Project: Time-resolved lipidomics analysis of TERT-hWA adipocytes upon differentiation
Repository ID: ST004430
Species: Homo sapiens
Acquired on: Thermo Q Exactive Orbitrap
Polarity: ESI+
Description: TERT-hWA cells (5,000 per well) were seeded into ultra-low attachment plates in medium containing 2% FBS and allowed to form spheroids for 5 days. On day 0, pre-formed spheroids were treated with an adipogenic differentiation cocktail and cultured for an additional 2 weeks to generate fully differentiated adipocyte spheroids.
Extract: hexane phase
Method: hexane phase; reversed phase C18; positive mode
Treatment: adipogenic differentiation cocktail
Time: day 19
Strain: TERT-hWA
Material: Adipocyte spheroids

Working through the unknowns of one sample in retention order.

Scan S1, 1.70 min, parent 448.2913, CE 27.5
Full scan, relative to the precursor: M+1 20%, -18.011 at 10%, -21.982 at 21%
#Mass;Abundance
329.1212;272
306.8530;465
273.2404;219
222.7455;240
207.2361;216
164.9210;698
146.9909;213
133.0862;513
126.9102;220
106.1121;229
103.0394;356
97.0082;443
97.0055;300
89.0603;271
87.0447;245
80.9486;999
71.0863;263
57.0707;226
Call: Low-mass fragments fit 133.0862 C6H13O3+, 103.0394 C4H7O3+, 89.0603 C4H9O2+, 87.0447 C4H7O2+. Formula: undetermined. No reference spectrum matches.

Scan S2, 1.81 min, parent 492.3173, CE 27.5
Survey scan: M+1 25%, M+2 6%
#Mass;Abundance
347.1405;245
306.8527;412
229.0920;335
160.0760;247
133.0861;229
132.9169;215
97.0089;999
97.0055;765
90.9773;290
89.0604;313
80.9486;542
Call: Low-mass fragments fit 133.0861 C6H13O3+, 89.0604 C4H9O2+. Formula: undetermined. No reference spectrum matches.

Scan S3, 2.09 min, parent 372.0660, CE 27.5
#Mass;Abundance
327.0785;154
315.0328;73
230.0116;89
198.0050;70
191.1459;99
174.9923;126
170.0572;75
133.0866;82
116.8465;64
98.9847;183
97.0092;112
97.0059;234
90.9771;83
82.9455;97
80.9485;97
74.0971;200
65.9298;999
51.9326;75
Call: Reads as inorganic or metal-containing ion. This scan alone may not settle the call. The spectrum may be mixed.

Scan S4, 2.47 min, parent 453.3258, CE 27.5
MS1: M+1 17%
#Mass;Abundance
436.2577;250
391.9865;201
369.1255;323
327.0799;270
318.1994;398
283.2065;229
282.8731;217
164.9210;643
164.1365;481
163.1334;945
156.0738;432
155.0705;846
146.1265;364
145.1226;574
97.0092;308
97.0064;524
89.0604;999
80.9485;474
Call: The ion is C22H46NO8+. The selected precursor is its M+1 isotope peak.

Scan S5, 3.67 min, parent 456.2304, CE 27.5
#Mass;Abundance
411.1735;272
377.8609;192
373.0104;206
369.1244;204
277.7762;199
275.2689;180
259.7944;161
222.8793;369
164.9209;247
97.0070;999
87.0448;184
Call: Low-mass fragments fit 87.0448 C4H7O2+. Formula: undetermined. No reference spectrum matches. The spectrum may be mixed.

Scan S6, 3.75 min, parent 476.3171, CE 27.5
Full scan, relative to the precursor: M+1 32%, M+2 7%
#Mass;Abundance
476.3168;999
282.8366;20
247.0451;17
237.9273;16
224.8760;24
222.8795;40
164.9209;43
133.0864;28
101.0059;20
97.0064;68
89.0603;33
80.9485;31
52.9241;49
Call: Low-mass fragments fit 133.0864 C6H13O3+, 89.0603 C4H9O2+. Formula: undetermined. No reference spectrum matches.

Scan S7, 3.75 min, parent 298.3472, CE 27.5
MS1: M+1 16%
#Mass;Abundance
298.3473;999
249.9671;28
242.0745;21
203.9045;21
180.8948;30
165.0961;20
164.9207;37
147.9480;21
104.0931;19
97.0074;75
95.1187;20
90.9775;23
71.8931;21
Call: Tentative composition C20H44N+.

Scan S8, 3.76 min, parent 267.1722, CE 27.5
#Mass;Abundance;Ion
249.1850;120;
231.1753;51;
221.1908;33;
203.1800;84;
189.1642;53;
163.1486;70;C12H19+
161.1328;34;
159.0421;275;
155.0470;34;
116.9953;38;
98.9848;999;H4O4P+
97.0088;38;
97.0062;49;CH6O3P+
95.0861;46;C7H11+
83.0863;51;C6H11+
82.9456;71;
81.0706;33;
80.9485;111;
Call: [M+H]+ of C12H27O4P; probably Tributyl phosphate, CCCCOP(=O)(OCCCC)OCCCC or a near isomer. The spectrum may be mixed.
Structure candidates for C12H27O4P [M+H]+, most likely first: 0.37 Tributyl phosphate, CCCCOP(=O)(OCCCC)OCCCC; 0.04 Triisobutyl phosphate, CC(C)COP(=O)(OCC(C)C)OCC(C)C; 0.59 none of these

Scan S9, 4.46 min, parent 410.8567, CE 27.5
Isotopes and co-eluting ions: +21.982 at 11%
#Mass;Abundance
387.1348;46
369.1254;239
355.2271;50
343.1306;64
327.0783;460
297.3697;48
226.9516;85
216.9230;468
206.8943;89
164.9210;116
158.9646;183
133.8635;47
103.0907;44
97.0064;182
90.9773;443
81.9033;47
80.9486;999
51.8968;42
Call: Likely salt cluster ion: C4H4O8Cl2Na7+.

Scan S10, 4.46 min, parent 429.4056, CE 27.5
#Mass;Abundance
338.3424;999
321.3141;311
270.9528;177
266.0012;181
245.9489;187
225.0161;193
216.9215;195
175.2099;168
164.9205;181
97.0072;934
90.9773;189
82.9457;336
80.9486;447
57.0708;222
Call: Tentative composition C25H53N2O3+. Some main peaks are unassigned, so the spectrum may be mixed. The spectrum may be mixed.

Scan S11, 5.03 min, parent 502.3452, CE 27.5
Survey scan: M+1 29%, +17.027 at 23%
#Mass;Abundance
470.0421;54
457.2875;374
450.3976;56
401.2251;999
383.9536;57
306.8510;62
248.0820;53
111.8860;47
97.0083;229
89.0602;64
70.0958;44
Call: Neutral losses: C2H7N to 457.2875. Low-mass fragments fit 89.0602 C4H9O2+. Ranked ion formulas (unconfirmed): C30H49NO3P+ (score 0.28, explains 59%). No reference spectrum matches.

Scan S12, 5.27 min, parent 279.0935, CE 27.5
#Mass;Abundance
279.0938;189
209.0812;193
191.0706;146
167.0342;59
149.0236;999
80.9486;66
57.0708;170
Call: Tentative composition C18H16OP+. The call may need more than this one scan. Some main peaks are unassigned, so the spectrum may be mixed. The spectrum may be mixed.

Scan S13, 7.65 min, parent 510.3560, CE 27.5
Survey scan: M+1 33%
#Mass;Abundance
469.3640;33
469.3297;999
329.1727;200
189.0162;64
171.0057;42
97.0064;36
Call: Ranked ion formulas (unconfirmed): C25H53NO7P+ (score 0.81, explains 70%); C30H49NNaO4+ (score 0.13, explains 70%). Under C25H53NO7P+: main product ions: 469.3297 C23H50O7P+, 329.1727 C13H30O7P+, 189.0162 C3H10O7P+, 171.0057 C3H8O6P+. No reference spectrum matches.

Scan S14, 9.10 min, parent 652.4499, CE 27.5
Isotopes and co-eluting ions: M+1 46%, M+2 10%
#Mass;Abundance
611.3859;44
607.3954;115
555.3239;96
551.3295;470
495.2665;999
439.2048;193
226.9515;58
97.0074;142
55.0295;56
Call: Low-mass fragments fit 55.0295 C2H3N2+. Ranked ion formulas (unconfirmed): C40H63NO4P+ (score 0.35, explains 56%). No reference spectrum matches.

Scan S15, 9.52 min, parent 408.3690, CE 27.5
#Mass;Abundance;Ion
400.2939;88;
367.3996;83;
311.1039;111;
272.9447;138;
251.0468;664;
222.8798;104;
209.9994;77;
195.1230;726;C8H19O5+
177.1123;181;
164.9210;159;
158.9645;191;
151.0969;130;C6H15O4+
133.0862;495;
107.0708;178;C4H11O3+
97.0085;187;
97.0056;156;
90.9773;479;
89.0604;999;
Call: Tentative composition C22H50NO5+. The spectrum may be mixed.
Structure candidates for C22H46O5 [M+NH4]+, most likely first: 0.39 2-[2-[2-(2-tetradecoxyethoxy)ethoxy]ethoxy]ethanol, CCCCCCCCCCCCCCOCCOCCOCCOCCO; 0.03 CCCCCCCCCCCCC(C)OCCOCCOCCOCCO (in silico); 0.58 none of these
